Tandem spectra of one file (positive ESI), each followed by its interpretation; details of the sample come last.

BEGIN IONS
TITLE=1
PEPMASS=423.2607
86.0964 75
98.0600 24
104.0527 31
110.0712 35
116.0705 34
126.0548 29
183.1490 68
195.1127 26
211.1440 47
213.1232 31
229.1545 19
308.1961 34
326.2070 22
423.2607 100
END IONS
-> Ion C21H35N4O5+, likely [M+H]+ of C21H34N4O5; structure open. Likely class: Polypeptides. Confidence 0.83. Eluted at 2.0 min.
Possible structures for C21H34N4O5 [M+H]+ (probability): CC(C)CC(NC(=O)C1CCCN1C(=O)C1CCCN1)C(=O)N1CCCC1C(=O)O: 10% | CCC(C)C(NC(=O)C1CCCN1C(=O)C1CCCN1)C(=O)N1CCCC1C(=O)O (in silico): 7% | none of these: 83%
Fragment ions: 423.2607 C21H35N4O5+ (precursor) | 326.2070 C16H28N3O4+ | 308.1961 C16H26N3O3+ | 229.1545 C11H21N2O3+ | 213.1232 C10H17N2O3+ | 211.1440 C11H19N2O2+ | 195.1127 C10H15N2O2+ | 183.1490 C10H19N2O+ | 126.0548 C6H8NO2+ | 116.0705 C5H10NO2+ | 110.0712 C5H8N3+ | 98.0600 C5H8NO+ | 86.0964 C5H12N+

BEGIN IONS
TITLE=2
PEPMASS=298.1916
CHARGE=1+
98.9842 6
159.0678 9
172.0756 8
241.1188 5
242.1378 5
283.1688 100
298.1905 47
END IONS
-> Tentative formulas, best first: C18H24N3O+ 0.45. Eluted at 5.0 min.

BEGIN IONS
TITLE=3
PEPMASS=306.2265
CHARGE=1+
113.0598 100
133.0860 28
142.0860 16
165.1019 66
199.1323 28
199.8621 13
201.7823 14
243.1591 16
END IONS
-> By mass alone: 133.0860 C6H13O3+. Often a marker: 133.0860 (polyethylene glycol unit); isomers are possible. Eluted at 3.0 min.

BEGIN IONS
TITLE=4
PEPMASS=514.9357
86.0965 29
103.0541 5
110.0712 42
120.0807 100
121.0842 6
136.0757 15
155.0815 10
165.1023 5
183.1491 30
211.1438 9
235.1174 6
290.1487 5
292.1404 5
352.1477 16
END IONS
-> By mass alone: 165.1023 C9H13N2O+, 155.0815 C7H11N2O2+, 136.0757 C8H10NO+, 120.0807 C8H10N+, 86.0965 C5H12N+. Often a marker: 120.0807 (phenylalanine immonium), 86.0965 (leucine or isoleucine immonium); isomers are possible. Eluted at 2.2 min.

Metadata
Organism or sample type: Homo sapiens
Instrument: Q Exactive
Sample: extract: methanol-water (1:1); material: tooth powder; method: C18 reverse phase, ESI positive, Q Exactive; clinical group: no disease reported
Study: phase2 1000 teeth
Repository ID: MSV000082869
